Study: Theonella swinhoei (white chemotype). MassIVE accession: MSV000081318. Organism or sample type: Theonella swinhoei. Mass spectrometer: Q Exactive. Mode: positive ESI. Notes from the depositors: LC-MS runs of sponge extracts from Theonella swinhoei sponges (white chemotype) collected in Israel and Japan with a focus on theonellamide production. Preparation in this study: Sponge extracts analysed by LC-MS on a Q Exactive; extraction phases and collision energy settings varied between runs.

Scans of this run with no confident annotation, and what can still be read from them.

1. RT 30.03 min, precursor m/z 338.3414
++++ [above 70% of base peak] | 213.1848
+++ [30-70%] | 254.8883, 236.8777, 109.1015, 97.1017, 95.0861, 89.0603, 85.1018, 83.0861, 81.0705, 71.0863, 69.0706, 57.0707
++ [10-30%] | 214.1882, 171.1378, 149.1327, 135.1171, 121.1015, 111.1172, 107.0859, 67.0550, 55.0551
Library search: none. No formula scored well. Small ions: 135.1171 C10H15+, 121.1015 C9H13+, 111.1172 C8H15+, 109.1015 C8H13+, 107.0859 C8H11+, 97.1017 C7H13+, 95.0861 C7H11+, 89.0603 C4H9O2+, 85.1018 C6H13+, 83.0861 C6H11+, 81.0705 C6H9+, 71.0863 C5H11+, 69.0706 C5H9+, 67.0550 C5H7+, 57.0707 C4H9+, 55.0551 C4H7+. Possible markers: 89.0603 (polyethylene glycol unit).

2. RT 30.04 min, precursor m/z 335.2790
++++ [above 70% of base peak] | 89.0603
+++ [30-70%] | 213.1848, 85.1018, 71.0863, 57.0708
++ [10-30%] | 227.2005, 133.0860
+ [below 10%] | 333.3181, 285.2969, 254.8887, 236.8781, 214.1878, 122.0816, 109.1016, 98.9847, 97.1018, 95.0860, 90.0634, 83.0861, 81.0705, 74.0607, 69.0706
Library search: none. No formula scored well. Small ions: 122.0816 C4H12NO3+, 95.0860 C7H11+, 89.0603 C4H9O2+, 85.1018 C6H13+, 83.0861 C6H11+, 71.0863 C5H11+, 69.0706 C5H9+, 57.0708 C4H9+. Possible markers: 89.0603 (polyethylene glycol unit).

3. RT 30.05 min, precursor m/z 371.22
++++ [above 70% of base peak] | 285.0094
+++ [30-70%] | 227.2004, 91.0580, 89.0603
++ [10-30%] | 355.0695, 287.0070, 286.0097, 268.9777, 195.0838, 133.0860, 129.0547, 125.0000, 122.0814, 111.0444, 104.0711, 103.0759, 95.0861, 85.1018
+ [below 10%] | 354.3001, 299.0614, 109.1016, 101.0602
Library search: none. No formula scored well. Small ions: 122.0814 C4H12NO3+, 111.0444 C6H7O2+, 109.1016 C8H13+, 104.0711 C4H10NO2+, 103.0759 C5H11O2+, 101.0602 C5H9O2+, 95.0861 C7H11+, 89.0603 C4H9O2+, 85.1018 C6H13+. Possible markers: 89.0603 (polyethylene glycol unit).

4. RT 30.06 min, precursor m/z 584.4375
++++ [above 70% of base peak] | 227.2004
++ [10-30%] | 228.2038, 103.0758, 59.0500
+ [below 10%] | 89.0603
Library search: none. No formula scored well. Small ions: 103.0758 C5H11O2+, 59.0500 C3H7O+.

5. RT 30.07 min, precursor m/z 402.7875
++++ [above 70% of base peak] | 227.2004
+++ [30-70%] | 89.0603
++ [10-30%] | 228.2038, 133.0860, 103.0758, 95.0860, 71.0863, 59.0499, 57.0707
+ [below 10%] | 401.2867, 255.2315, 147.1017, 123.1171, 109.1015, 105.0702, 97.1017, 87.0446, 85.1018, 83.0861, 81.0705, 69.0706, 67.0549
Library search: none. No formula scored well. Small ions: 109.1015 C8H13+, 103.0758 C5H11O2+, 95.0860 C7H11+, 89.0603 C4H9O2+, 87.0446 C4H7O2+, 85.1018 C6H13+, 83.0861 C6H11+, 81.0705 C6H9+, 71.0863 C5H11+, 59.0499 C3H7O+, 57.0707 C4H9+. Possible markers: 89.0603 (polyethylene glycol unit).

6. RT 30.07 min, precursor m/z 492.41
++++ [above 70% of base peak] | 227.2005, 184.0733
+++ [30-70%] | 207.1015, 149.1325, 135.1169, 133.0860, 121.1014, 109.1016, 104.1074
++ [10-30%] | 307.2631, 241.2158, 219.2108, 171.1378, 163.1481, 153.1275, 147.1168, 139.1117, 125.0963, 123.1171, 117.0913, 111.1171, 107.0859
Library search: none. No formula scored well. Small ions: 149.1325 C11H17+, 147.1168 C11H15+, 135.1169 C10H15+, 123.1171 C9H15+, 121.1014 C9H13+, 117.0913 C6H13O2+, 111.1171 C8H15+, 109.1016 C8H13+, 107.0859 C8H11+, 104.1074 C5H14NO+. Possible markers: 104.1074 (choline).

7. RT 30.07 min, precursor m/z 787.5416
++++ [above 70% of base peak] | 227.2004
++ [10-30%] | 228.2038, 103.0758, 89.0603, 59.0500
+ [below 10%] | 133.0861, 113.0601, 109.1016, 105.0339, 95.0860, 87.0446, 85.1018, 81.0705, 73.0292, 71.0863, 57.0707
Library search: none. No formula scored well. Small ions: 113.0601 C6H9O2+, 103.0758 C5H11O2+, 89.0603 C4H9O2+, 59.0500 C3H7O+.

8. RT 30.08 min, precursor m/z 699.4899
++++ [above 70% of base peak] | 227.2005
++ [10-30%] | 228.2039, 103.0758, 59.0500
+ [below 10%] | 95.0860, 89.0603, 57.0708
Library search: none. No formula scored well. Small ions: 103.0758 C5H11O2+, 59.0500 C3H7O+.

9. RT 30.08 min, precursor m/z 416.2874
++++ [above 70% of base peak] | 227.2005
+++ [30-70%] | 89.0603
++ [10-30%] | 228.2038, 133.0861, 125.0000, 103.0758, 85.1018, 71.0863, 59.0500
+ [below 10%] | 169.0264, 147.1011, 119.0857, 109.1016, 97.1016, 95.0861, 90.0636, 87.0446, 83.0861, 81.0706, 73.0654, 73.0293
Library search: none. No formula scored well. Small ions: 119.0857 C9H11+, 103.0758 C5H11O2+, 95.0861 C7H11+, 89.0603 C4H9O2+, 87.0446 C4H7O2+, 85.1018 C6H13+, 71.0863 C5H11+, 59.0500 C3H7O+. Possible markers: 89.0603 (polyethylene glycol unit).

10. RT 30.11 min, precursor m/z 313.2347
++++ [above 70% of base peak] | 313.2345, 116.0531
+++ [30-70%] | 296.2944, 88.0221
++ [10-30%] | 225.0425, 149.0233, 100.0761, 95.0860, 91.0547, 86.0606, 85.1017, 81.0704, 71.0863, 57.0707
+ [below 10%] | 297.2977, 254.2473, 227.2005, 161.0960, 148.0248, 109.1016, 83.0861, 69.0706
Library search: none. No formula scored well. Small ions: 109.1016 C8H13+, 100.0761 C5H10NO+, 95.0860 C7H11+, 91.0547 C7H7+, 86.0606 C4H8NO+, 85.1017 C6H13+, 83.0861 C6H11+, 81.0704 C6H9+, 71.0863 C5H11+, 69.0706 C5H9+, 57.0707 C4H9+. Possible markers: 91.0547 (benzyl or tropylium).

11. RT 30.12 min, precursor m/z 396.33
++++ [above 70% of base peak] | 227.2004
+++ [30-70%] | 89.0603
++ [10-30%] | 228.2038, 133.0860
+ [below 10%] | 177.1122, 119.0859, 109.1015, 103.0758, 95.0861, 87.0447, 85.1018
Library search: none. No formula scored well. Small ions: 103.0758 C5H11O2+, 89.0603 C4H9O2+, 87.0447 C4H7O2+, 85.1018 C6H13+. Possible markers: 89.0603 (polyethylene glycol unit).

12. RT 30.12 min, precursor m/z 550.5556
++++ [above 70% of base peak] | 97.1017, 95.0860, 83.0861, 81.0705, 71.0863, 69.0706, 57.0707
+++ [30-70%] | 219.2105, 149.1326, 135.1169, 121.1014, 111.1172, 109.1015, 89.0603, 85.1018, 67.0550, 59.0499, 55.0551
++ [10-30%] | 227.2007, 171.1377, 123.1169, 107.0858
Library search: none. No formula scored well. Small ions: 149.1326 C11H17+, 135.1169 C10H15+, 123.1169 C9H15+, 121.1014 C9H13+, 111.1172 C8H15+, 109.1015 C8H13+, 107.0858 C8H11+, 97.1017 C7H13+, 95.0860 C7H11+, 89.0603 C4H9O2+, 85.1018 C6H13+, 83.0861 C6H11+, 81.0705 C6H9+, 71.0863 C5H11+, 69.0706 C5H9+, 67.0550 C5H7+, 59.0499 C3H7O+, 57.0707 C4H9+, 55.0551 C4H7+. Possible markers: 89.0603 (polyethylene glycol unit).

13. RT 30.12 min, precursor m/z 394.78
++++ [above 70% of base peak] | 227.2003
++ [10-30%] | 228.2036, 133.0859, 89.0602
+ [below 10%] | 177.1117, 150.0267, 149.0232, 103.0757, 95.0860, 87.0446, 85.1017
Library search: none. No formula scored well. Small ions: 103.0757 C5H11O2+, 89.0602 C4H9O2+, 87.0446 C4H7O2+, 85.1017 C6H13+. Possible markers: 89.0602 (polyethylene glycol unit).

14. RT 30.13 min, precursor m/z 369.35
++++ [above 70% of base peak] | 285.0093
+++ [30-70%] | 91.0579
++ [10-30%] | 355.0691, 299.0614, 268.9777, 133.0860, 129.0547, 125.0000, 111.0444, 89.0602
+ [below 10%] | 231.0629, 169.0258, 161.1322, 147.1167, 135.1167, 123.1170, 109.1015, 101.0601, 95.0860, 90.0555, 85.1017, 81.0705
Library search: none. No formula scored well. Small ions: 111.0444 C6H7O2+, 109.1015 C8H13+, 101.0601 C5H9O2+, 95.0860 C7H11+, 90.0555 C3H8NO2+, 89.0602 C4H9O2+, 85.1017 C6H13+, 81.0705 C6H9+. Possible markers: 89.0602 (polyethylene glycol unit).

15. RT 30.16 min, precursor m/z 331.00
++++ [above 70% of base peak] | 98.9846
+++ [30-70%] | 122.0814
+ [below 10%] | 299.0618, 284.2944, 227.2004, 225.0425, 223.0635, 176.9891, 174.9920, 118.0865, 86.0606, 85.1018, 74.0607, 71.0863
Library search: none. No formula scored well. Small ions: 122.0814 C4H12NO3+, 85.1018 C6H13+, 74.0607 C3H8NO+, 71.0863 C5H11+.

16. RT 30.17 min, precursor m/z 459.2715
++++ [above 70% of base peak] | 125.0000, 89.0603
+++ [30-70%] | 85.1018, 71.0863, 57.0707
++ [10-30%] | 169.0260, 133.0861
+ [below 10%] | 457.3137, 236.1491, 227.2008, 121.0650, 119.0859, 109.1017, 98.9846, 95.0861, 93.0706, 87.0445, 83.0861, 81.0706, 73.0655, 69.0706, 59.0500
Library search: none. No formula scored well. Small ions: 121.0650 C8H9O+, 95.0861 C7H11+, 89.0603 C4H9O2+, 87.0445 C4H7O2+, 85.1018 C6H13+, 83.0861 C6H11+, 81.0706 C6H9+, 73.0655 C4H9O+, 71.0863 C5H11+, 69.0706 C5H9+, 59.0500 C3H7O+, 57.0707 C4H9+. Possible markers: 89.0603 (polyethylene glycol unit).

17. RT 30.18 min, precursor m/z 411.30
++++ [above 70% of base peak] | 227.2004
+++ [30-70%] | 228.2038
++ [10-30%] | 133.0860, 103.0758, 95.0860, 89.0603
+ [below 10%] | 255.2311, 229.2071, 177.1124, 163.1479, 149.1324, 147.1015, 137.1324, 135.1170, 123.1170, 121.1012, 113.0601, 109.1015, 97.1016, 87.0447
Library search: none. No formula scored well. Small ions: 109.1015 C8H13+, 103.0758 C5H11O2+, 95.0860 C7H11+, 89.0603 C4H9O2+. Possible markers: 89.0603 (polyethylene glycol unit).

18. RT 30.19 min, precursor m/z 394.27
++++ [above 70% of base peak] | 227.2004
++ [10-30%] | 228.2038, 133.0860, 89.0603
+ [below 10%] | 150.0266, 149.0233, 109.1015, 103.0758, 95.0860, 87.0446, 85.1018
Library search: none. No formula scored well. Small ions: 103.0758 C5H11O2+, 89.0603 C4H9O2+, 85.1018 C6H13+. Possible markers: 89.0603 (polyethylene glycol unit).

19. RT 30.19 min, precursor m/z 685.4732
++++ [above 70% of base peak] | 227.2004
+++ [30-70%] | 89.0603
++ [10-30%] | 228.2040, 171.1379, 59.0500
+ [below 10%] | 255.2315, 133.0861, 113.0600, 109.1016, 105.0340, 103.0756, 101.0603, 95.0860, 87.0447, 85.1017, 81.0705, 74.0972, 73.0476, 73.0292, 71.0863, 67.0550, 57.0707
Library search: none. No formula scored well. Small ions: 113.0600 C6H9O2+, 95.0860 C7H11+, 89.0603 C4H9O2+, 87.0447 C4H7O2+, 59.0500 C3H7O+. Possible markers: 89.0603 (polyethylene glycol unit).

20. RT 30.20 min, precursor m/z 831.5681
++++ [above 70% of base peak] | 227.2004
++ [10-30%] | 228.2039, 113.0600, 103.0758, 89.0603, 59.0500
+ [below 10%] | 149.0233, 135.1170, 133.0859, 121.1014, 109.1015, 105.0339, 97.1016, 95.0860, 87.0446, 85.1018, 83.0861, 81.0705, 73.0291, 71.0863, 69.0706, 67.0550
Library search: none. No formula scored well. Small ions: 113.0600 C6H9O2+, 109.1015 C8H13+, 103.0758 C5H11O2+, 95.0860 C7H11+, 89.0603 C4H9O2+, 83.0861 C6H11+, 81.0705 C6H9+, 71.0863 C5H11+, 59.0500 C3H7O+. Possible markers: 89.0603 (polyethylene glycol unit).

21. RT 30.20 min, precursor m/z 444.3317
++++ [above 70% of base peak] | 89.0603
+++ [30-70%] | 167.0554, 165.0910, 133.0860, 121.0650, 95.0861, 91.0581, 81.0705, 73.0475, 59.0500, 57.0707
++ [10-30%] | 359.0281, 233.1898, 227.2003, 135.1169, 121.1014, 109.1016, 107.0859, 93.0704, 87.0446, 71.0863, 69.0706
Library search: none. No formula scored well. Small ions: 135.1169 C10H15+, 121.1014 C9H13+, 109.1016 C8H13+, 107.0859 C8H11+, 95.0861 C7H11+, 93.0704 C7H9+, 89.0603 C4H9O2+, 87.0446 C4H7O2+, 81.0705 C6H9+, 71.0863 C5H11+, 69.0706 C5H9+, 59.0500 C3H7O+, 57.0707 C4H9+. Possible markers: 89.0603 (polyethylene glycol unit).

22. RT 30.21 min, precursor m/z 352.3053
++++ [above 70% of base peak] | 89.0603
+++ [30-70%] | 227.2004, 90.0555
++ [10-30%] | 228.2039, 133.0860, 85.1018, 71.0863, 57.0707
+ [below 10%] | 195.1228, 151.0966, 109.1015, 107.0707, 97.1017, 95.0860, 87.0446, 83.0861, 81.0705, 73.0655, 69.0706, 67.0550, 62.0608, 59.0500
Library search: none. No formula scored well. Small ions: 109.1015 C8H13+, 95.0860 C7H11+, 90.0555 C3H8NO2+, 89.0603 C4H9O2+, 87.0446 C4H7O2+, 85.1018 C6H13+, 83.0861 C6H11+, 81.0705 C6H9+, 71.0863 C5H11+, 62.0608 C2H8NO+, 57.0707 C4H9+. Possible markers: 89.0603 (polyethylene glycol unit).
